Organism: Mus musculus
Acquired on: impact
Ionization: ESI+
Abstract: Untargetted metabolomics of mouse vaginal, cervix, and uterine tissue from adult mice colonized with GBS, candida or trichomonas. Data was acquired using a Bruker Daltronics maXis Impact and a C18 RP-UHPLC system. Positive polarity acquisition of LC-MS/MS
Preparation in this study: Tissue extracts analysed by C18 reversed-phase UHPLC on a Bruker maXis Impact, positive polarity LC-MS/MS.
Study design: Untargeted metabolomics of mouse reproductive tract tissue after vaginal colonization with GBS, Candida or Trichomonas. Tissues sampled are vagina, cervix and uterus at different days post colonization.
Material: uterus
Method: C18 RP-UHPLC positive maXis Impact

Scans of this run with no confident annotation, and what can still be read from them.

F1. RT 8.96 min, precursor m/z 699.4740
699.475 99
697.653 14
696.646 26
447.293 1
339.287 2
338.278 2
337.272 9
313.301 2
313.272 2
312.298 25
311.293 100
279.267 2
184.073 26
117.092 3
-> Ion formula probably C37H68N2O8P+. A better scan would help confirm this.

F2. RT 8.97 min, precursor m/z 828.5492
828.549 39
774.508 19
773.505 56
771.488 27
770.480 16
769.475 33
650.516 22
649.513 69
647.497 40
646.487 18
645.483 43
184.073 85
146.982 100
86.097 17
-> Ion formula probably C46H80NNaO8P+.
Peaks: 86.097 C5H12N+; 146.982 C2H5NaO4P+; 771.488 C42H71NNaO8P+•; 828.549 C46H80NNaO8P+ (precursor)

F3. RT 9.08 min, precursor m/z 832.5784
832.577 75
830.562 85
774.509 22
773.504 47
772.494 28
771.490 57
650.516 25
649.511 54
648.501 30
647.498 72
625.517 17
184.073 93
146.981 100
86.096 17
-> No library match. No confident formula. Losses from the precursor: C3H9N to 773.504. Fragments with one fitting formula: 86.096 C5H12N+.

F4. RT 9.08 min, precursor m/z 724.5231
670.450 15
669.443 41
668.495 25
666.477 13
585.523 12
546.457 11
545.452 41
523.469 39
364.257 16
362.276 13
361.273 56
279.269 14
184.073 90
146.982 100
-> Ion formula probably C39H76NNaO7P+. Likely class: Glycerophospholipids. This ion alone may not settle the call.
Peaks: 146.982 C2H5NaO4P+; 279.269 C19H35O+; 361.273 C21H38NaO3+; 585.523 C37H70NaO3+

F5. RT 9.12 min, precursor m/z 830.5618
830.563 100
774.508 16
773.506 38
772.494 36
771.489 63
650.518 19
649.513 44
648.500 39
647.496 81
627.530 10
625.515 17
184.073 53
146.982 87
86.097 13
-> Tentatively the lipid PC 38:6 (C46H80NO8P, [M+Na]+). What was isolated is the M+2 isotope of that ion.

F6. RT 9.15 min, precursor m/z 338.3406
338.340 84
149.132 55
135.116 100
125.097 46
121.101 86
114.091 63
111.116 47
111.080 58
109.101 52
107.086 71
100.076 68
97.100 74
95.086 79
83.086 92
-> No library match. No confident formula. Fragments with one fitting formula: 111.116 C8H15+, 109.101 C8H13+, 107.086 C8H11+, 95.086 C7H11+, 83.086 C6H11+.

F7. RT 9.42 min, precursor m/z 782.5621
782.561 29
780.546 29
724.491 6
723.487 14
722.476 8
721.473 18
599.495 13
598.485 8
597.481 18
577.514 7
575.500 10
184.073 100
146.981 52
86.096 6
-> Ion formula probably C42H80NNaO8P+. What was isolated is the M+2 isotope of that ion.

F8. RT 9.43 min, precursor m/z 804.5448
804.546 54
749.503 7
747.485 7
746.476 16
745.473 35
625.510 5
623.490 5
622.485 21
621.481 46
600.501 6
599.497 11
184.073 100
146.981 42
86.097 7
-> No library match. No confident formula. Losses from the precursor: C3H9N to 745.473. Fragments with one fitting formula: 86.097 C5H12N+.

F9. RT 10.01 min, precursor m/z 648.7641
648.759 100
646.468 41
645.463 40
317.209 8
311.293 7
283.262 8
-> Reads as inorganic or metal-containing ion. A better scan would help confirm this.

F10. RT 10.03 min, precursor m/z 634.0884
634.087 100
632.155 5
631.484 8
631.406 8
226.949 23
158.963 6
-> Reads as inorganic or metal-containing ion. A better scan would help confirm this.

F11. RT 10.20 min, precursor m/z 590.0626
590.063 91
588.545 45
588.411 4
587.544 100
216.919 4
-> Reads as inorganic or metal-containing ion.

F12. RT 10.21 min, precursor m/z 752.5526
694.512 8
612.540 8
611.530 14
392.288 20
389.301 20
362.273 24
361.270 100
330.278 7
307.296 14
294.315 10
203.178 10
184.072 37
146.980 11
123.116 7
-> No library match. No confident formula.

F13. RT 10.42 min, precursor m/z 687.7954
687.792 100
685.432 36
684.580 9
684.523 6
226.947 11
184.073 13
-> Reads as inorganic or metal-containing ion. A better scan would help confirm this.

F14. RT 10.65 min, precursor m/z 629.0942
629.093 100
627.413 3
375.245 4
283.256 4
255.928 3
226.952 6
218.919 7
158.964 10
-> Reads as inorganic or metal-containing ion.

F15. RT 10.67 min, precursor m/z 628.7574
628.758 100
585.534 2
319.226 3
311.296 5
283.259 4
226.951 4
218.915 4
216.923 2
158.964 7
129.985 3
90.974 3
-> Reads as inorganic or metal-containing ion.

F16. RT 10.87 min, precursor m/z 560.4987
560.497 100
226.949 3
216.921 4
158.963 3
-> Reads as inorganic or metal-containing ion. A better scan would help confirm this.

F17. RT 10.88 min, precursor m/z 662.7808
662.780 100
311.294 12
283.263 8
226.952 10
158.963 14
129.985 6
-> Reads as inorganic or metal-containing ion. A better scan would help confirm this.

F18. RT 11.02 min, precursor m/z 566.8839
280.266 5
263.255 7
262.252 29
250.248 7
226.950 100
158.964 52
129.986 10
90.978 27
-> Reads as inorganic or metal-containing ion.

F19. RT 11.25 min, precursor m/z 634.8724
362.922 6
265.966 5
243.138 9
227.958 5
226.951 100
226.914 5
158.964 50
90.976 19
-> Reads as inorganic or metal-containing ion.

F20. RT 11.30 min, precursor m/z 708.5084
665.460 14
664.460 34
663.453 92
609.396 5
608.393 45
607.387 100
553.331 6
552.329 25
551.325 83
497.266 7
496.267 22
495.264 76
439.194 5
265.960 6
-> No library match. Ranked ion formulas (unconfirmed): C40H70NO9+ 0.14. Losses from the precursor: C2H7N to 663.453.

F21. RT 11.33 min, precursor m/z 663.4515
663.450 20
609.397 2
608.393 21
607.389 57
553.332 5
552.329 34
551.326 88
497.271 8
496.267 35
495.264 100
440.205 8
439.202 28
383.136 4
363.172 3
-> Ion formula C42H64O4P+; adduct and structure open. A better scan would help confirm this.

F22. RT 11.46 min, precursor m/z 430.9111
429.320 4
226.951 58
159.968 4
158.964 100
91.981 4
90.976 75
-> Reads as inorganic or metal-containing ion.

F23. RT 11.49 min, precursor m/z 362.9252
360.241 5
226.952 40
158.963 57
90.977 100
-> Reads as inorganic or metal-containing ion.

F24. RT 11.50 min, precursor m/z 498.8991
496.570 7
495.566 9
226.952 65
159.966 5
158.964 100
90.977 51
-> Probably not a sample metabolite as such: salt cluster ion, C7H3O10F6Na6+.

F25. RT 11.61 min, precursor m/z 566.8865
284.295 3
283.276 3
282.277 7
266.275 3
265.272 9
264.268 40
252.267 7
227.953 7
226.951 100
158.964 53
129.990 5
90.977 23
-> Reads as inorganic or metal-containing ion.

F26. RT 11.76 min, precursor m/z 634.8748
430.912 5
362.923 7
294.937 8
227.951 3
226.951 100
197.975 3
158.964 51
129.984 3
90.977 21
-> Reads as inorganic or metal-containing ion.

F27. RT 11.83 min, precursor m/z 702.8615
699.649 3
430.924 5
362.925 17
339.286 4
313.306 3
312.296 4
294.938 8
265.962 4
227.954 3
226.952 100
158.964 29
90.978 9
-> Probably not a sample metabolite as such: salt cluster ion, C7H14O21P2Na9+. A better scan would help confirm this.

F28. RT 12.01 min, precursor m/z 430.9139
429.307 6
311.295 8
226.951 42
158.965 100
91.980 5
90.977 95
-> Reads as inorganic or metal-containing ion.

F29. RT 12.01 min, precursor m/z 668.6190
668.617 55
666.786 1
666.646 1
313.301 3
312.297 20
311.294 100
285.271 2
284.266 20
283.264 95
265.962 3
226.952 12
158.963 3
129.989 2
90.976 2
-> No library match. Ranked ion formulas (unconfirmed): C41H82NO5+ 0.73. If C41H82NO5+: peaks explained: 311.294 C20H39O2+, 283.264 C18H35O2+.
